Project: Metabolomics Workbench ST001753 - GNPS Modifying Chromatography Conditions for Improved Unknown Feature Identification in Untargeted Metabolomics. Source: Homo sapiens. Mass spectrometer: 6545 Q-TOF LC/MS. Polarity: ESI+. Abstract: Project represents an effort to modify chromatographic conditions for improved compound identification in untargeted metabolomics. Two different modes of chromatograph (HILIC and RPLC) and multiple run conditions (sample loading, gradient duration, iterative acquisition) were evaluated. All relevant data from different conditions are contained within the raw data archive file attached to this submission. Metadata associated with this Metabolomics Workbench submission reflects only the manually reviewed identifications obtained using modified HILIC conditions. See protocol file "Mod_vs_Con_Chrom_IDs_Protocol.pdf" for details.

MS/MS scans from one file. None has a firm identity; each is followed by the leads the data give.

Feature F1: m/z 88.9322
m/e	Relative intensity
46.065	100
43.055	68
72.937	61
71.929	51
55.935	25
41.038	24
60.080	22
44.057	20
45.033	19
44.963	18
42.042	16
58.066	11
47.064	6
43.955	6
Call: Likely iron adduct ion: FeHO2+.

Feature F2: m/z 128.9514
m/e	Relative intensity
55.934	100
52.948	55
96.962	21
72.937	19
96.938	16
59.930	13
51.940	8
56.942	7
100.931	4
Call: Reads as inorganic or metal-containing ion.

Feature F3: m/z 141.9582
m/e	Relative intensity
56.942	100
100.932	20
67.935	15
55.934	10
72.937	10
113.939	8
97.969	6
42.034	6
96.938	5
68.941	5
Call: Reads as inorganic or metal-containing ion.

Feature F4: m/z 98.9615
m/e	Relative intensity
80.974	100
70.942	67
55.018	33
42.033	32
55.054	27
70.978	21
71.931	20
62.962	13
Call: Reads as inorganic or metal-containing ion.

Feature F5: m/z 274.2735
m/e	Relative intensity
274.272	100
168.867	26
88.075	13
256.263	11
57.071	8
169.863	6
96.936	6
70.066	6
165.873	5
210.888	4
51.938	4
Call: Composition C16H36NO2+; not identified further.

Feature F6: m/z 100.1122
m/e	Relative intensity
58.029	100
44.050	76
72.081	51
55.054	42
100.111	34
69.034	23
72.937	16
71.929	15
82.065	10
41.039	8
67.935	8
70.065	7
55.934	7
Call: Likely formula C6H13N ([M+H]+, ion C6H14N+).
Possible structures for C6H13N [M+H]+ (probability): CC1CCCCN1 13%; Cyclohexylamine, NC1CCCCC1 6%; 2,5-dimethylpyrrolidine, CC1CCC(C)N1 3%; other 78%
Peak formulas, by exact mass: m/z 41.039 C3H5+ (C3H9N lost); m/z 44.050 C2H6N+ (C4H8 lost); m/z 55.054 C4H7+ (C2H7N lost); m/z 70.065 C4H8N+ (C2H6 lost); m/z 72.081 C4H10N+ (C2H4 lost); m/z 100.111 C6H14N+ precursor

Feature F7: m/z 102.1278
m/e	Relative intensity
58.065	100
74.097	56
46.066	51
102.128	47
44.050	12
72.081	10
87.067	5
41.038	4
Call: Likely Triethylamine, CCN(CC)CC (C6H15N, [M+H]+).
Possible structures for C6H15N [M+H]+ (probability): Triethylamine, CCN(CC)CC 80%; other 20%
Peak formulas, by exact mass: m/z 41.038 C3H5+ (C3H11N lost); m/z 44.050 C2H6N+ (C4H10 lost); m/z 46.066 C2H8N+ (C4H8 lost); m/z 58.065 C3H8N+ (C3H8 lost); m/z 72.081 C4H10N+ (C2H6 lost); m/z 74.097 C4H12N+ (C2H4 lost); m/z 102.128 C6H16N+ precursor

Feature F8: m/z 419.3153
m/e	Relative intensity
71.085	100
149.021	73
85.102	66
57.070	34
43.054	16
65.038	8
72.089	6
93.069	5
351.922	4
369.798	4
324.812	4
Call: Best ion formula, uncertain: C26H43O4+. The call may need more than this one scan.
Peak formulas, by exact mass: m/z 43.054 C3H7+; m/z 57.070 C4H9+; m/z 65.038 C5H5+; m/z 71.085 C5H11+

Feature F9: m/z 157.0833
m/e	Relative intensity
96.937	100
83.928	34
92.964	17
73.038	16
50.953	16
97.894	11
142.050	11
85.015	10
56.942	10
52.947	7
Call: Reads as inorganic or metal-containing ion.

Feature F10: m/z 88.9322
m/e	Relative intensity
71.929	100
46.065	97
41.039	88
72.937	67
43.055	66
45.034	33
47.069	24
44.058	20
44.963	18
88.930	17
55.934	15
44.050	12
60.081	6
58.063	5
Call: Likely iron adduct ion: FeHO2+.

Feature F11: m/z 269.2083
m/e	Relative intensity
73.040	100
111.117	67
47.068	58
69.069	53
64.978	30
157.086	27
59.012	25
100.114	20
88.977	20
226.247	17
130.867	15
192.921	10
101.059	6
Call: Small ions: 69.069 C5H9+, 59.012 C2H3O2+.

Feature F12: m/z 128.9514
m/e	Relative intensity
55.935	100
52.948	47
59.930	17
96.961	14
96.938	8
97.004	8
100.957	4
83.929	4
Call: Reads as inorganic or metal-containing ion.

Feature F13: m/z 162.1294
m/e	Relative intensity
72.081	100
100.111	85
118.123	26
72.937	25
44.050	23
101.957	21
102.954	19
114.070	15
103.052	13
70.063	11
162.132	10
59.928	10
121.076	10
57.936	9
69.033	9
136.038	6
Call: Small ions: 100.111 C6H14N+, 72.081 C4H10N+, 44.050 C2H6N+.

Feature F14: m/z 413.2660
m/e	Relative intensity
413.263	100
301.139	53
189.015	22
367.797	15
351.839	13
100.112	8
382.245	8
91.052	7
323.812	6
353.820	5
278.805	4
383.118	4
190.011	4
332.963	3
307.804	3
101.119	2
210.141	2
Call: Composition C24H38NaO4+; not identified further.

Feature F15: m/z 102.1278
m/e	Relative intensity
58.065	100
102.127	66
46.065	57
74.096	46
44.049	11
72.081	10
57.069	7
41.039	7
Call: Likely Triethylamine, CCN(CC)CC (C6H15N, [M+H]+). Class: Organonitrogen compounds.
Possible structures for C6H15N [M+H]+ (probability): Triethylamine, CCN(CC)CC 80%; other 20%
Peak formulas, by exact mass: m/z 41.039 C3H5+ (C3H11N lost); m/z 44.049 C2H6N+ (C4H10 lost); m/z 46.065 C2H8N+ (C4H8 lost); m/z 57.069 C4H9+ (C2H7N lost); m/z 58.065 C3H8N+ (C3H8 lost); m/z 72.081 C4H10N+ (C2H6 lost); m/z 74.096 C4H12N+ (C2H4 lost); m/z 102.127 C6H16N+ precursor

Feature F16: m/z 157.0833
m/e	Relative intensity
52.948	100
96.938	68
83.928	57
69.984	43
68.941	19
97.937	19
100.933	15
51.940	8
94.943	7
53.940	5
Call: Reads as inorganic or metal-containing ion.

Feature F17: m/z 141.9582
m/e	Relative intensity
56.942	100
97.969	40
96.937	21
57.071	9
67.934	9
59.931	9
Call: Reads as inorganic or metal-containing ion.

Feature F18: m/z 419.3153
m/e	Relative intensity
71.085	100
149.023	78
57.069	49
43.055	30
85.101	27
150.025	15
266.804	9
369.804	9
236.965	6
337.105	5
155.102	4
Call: [M+H]+ of C26H42O4; a weak lead is Diisononyl phthalate, CC(C)CCCCCCOC(=O)c1ccccc1C(=O)OCCCCCCC(C)C or something close to it. Class: Benzene and substituted derivatives.
Possible structures for C26H42O4 [M+H]+ (probability): Diisononyl phthalate, CC(C)CCCCCCOC(=O)c1ccccc1C(=O)OCCCCCCC(C)C 69%; Bis(3,5,5-trimethylhexyl) phthalate, CC(CCOC(=O)c1ccccc1C(=O)OCCC(C)CC(C)(C)C)CC(C)(C)C 8%; other 23%
Peak formulas, by exact mass: m/z 43.055 C3H7+; m/z 57.069 C4H9+; m/z 71.085 C5H11+; m/z 85.101 C6H13+; m/z 149.023 C8H5O3+

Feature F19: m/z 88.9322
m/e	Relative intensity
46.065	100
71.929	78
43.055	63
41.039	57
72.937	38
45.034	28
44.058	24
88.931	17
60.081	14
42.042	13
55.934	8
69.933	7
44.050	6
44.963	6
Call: Likely iron adduct ion: FeHO2+.

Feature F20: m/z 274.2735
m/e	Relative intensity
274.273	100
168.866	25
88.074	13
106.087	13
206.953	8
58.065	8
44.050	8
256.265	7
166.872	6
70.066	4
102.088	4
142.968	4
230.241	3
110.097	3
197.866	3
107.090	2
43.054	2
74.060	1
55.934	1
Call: Composition C16H36NO2+; not identified further.

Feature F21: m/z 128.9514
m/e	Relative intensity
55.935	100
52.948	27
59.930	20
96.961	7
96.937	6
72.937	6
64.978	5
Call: Reads as inorganic or metal-containing ion.

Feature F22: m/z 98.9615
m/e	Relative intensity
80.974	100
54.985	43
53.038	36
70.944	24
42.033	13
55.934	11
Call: Reads as inorganic or metal-containing ion.
